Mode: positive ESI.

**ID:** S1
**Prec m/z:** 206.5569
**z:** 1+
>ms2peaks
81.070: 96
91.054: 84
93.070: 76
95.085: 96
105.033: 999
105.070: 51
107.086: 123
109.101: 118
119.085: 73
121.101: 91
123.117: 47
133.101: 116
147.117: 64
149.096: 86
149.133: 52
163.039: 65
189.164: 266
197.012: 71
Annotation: Not annotated. Elutes at 4.9 min.

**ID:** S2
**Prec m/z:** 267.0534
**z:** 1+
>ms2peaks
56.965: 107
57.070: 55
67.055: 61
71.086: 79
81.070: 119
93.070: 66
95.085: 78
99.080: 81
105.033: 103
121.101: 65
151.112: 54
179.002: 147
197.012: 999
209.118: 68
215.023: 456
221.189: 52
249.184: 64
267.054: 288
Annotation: Fragments with one fitting formula: 99.080 C6H11O+, 95.085 C7H11+, 93.070 C7H9+, 81.070 C6H9+, 71.086 C5H11+, 67.055 C5H7+, 57.070 C4H9+. Tentative formulas, best first: C9H15O7S+, score 0.11. Elutes at 4.9 min.

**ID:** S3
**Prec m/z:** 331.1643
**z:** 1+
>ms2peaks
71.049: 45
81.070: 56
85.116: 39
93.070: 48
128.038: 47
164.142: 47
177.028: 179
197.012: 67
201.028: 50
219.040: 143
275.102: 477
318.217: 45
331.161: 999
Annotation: Losses from the precursor: C4H8 to 275.102. Fragments with one fitting formula: 93.070 C7H9+, 81.070 C6H9+, 71.049 C4H7O+. Tentative formulas, best first: C14H29NaO5P+, score 0.26. Elutes at 5.0 min.

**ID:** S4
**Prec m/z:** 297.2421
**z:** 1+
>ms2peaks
55.055: 228 = C4H7+
57.070: 658 = C4H9+
67.055: 611 = C5H7+
69.070: 365 = C5H9+
71.086: 595 = C5H11+
81.070: 999 = C6H9+
83.086: 563 = C6H11+
93.070: 331 = C7H9+
95.085: 881 = C7H11+
107.086: 337 = C8H11+
109.101: 445 = C8H13+
121.101: 685 = C9H13+
123.117: 312 = C9H15+
135.117: 383 = C10H15+
141.127: 468 = C9H17O+
149.132: 296 = C11H17+
261.221: 489 = C18H29O+
279.232: 829 = C18H31O2+
Annotation: Tentatively the lipid FA 18:1;O2 (C18H34O4, [M+H-H2O]+). Elutes at 5.1 min.

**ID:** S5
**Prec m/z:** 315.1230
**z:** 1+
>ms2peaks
81.070: 92 = C6H9+
95.086: 81 = C7H11+
105.033: 351 = C7H5O+
149.060: 999 = C9H9O2+
187.111: 279 = C13H15O+
Annotation: Tentatively Diethylene glycol dibenzoate, O=C(OCCOCCOC(=O)c1ccccc1)c1ccccc1 (C18H18O5, [M+H]+). Elutes at 5.1 min.
Possible structures for C18H18O5 [M+H]+ (probability): Diethylene glycol dibenzoate, O=C(OCCOCCOC(=O)c1ccccc1)c1ccccc1: 0.68 | none of these: 0.32

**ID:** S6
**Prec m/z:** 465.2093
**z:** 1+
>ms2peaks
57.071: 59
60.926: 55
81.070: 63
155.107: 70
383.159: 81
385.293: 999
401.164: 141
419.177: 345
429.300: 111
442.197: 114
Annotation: Fragments with one fitting formula: 155.107 C9H15O2+, 81.070 C6H9+. Elutes at 5.2 min.

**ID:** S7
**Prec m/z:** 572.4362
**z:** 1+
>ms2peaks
57.070: 140 = C4H9+
71.086: 163 = C5H11+
73.065: 37
83.086: 17
85.101: 175 = C6H13+
87.044: 64 = C4H7O2+
89.060: 999 = C4H9O2+
99.117: 22
107.070: 30
117.091: 31
131.070: 23
133.086: 563 = C6H13O3+
141.164: 27
177.112: 158 = C8H17O4+
221.138: 28
273.242: 14
327.201: 14
415.254: 44 = C18H39O10+
Annotation: [M+NH4]+ of C28H58O10; a weak lead is CCCCCCCCCCOCCOCCOCCOCCOCCOCCOCCOCCOCCO or something close to it. Class: Organooxygen compounds. Elutes at 5.2 min.
Possible structures for C28H58O10 [M+NH4]+ (probability): CCCCCCCCCCOCCOCCOCCOCCOCCOCCOCCOCCOCCO: 0.54 | CC(C)CCCCCCCOCCOCCOCCOCCOCCOCCOCCOCCOCCO: 0.04 | none of these: 0.42

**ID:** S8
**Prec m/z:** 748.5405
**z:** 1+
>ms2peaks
57.070: 155 = C4H9+
71.086: 156 = C5H11+
73.065: 66 = C4H9O+
83.086: 23
85.101: 229 = C6H13+
87.044: 147 = C4H7O2+
89.060: 999 = C4H9O2+
107.070: 30
117.091: 59 = C6H13O2+
131.070: 32
133.086: 533 = C6H13O3+
141.163: 40 = C10H21+
175.097: 22
177.112: 121 = C8H17O4+
221.138: 26
525.638: 20
612.808: 20
700.761: 22
Annotation: [M+NH4]+ of C36H74O14; a weak lead is CCCCCCCCCCOCCOCCOCCOCCOCCOCCOCCOCCOCCOCCOCCOCCOCCO or something close to it. Class: Organooxygen compounds. Elutes at 5.3 min.
Possible structures for C36H74O14 [M+NH4]+ (probability): CCCCCCCCCCOCCOCCOCCOCCOCCOCCOCCOCCOCCOCCOCCOCCOCCO: 0.61 | none of these: 0.39

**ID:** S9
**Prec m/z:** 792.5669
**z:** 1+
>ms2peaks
54.933: 55
57.070: 148 = C4H9+
70.882: 57
71.086: 196 = C5H11+
85.101: 251 = C6H13+
87.044: 181 = C4H7O2+
89.060: 999 = C4H9O2+
126.891: 72
133.086: 470 = C6H13O3+
294.364: 65
Annotation: [M+NH4]+ of C38H78O15; a weak lead is CCCCCCCCCCOCCOCCOCCOCCOCCOCCOCCOCCOCCOCCOCCOCCOCCOCCO or something close to it. Elutes at 5.3 min.
Possible structures for C38H78O15 [M+NH4]+ (probability): CCCCCCCCCCOCCOCCOCCOCCOCCOCCOCCOCCOCCOCCOCCOCCOCCOCCO: 0.69 | none of these: 0.31

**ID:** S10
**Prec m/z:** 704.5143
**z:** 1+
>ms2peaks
57.070: 114 = C4H9+
71.086: 196 = C5H11+
73.065: 33
85.101: 207 = C6H13+
87.044: 139 = C4H7O2+
89.060: 999 = C4H9O2+
97.995: 26
107.070: 40 = C4H11O3+
117.091: 46 = C6H13O2+
130.165: 33
131.071: 49 = C6H11O3+
133.086: 480 = C6H13O3+
156.882: 31
177.112: 119 = C8H17O4+
219.221: 27
Annotation: [M+NH4]+ of C34H70O13; a weak lead is CCCCCCCCCCOCCOCCOCCOCCOCCOCCOCCOCCOCCOCCOCCOCCO or something close to it. Class: Organooxygen compounds. Elutes at 5.3 min.
Possible structures for C34H70O13 [M+NH4]+ (probability): CCCCCCCCCCOCCOCCOCCOCCOCCOCCOCCOCCOCCOCCOCCOCCO: 0.58 | none of these: 0.42

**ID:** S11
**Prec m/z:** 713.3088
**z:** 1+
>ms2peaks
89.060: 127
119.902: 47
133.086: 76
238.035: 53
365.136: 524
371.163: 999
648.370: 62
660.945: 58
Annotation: Fragments with one fitting formula: 133.086 C6H13O3+, 89.060 C4H9O2+. Elutes at 5.3 min.

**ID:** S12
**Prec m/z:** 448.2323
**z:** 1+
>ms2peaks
89.059: 19
105.033: 343 = C7H5O+
149.060: 999 = C9H9O2+
163.075: 920 = C10H11O2+
402.171: 44
420.180: 25
Annotation: C24H34NO7+; most likely C24H30O7 as [M+NH4]+. No structure assigned. Class: Benzene and substituted derivatives. Elutes at 5.4 min.

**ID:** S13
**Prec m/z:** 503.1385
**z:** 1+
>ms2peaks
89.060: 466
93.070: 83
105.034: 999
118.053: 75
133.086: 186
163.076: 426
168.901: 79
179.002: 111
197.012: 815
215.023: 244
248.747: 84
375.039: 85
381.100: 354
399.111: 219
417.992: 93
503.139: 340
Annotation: Fragments with one fitting formula: 133.086 C6H13O3+, 93.070 C7H9+, 89.060 C4H9O2+. Often a marker: 133.086 (polyethylene glycol unit), 89.060 (polyethylene glycol unit); isomers are possible. Elutes at 5.4 min.

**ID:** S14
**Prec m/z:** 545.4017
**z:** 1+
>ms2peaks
57.070: 81 = C4H9+
66.075: 58
89.060: 181
96.992: 66 = C4HO3+
121.065: 77 = C8H9O+
133.086: 121
275.014: 72
293.795: 76
492.989: 73
494.946: 80
545.404: 999 = precursor
Annotation: [M+Na]+ of C28H58O8; a weak lead is CCCCCCCCCCCCCCOCCOCCOCCOCCOCCOCCOCCO or something close to it. Class: Organooxygen compounds. Another ion of the same compound would help confirm this. Elutes at 6.3 min.

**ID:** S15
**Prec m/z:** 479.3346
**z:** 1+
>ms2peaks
53.997: 18
57.070: 83 = C4H9+
59.050: 45 = C3H7O+
71.086: 62 = C5H11+
85.101: 61 = C6H13+
89.060: 145
123.078: 359 = C6H12NaO+
133.086: 55
165.089: 45 = C8H14NaO2+
167.068: 172 = C7H12NaO3+
179.841: 22
182.091: 33
183.099: 94 = C8H16NaO3+
207.099: 999 = C10H16NaO3+
221.115: 166 = C11H18NaO3+
337.235: 120 = C18H34NaO4+
354.292: 25
479.339: 92 = precursor
Annotation: C26H48NaO6+; most likely C26H48O6 as [M+Na]+. No structure assigned. This scan alone may not settle the call. Elutes at 6.3 min.

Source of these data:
Sample origin: Homo sapiens
MS platform: Q Exactive
Preparation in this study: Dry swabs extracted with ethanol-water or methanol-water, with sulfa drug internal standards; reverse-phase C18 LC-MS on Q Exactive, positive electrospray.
Run details: treatment: bacteriophage therapy with antibiotics; extract: ethanol-water (1:1); time: day 2; material: nasal cavity swab; method: C18 reverse phase, positive ESI, Q Exactive; clinical group: Staphylococcus aureus device infection
Data set: Bacteriophage
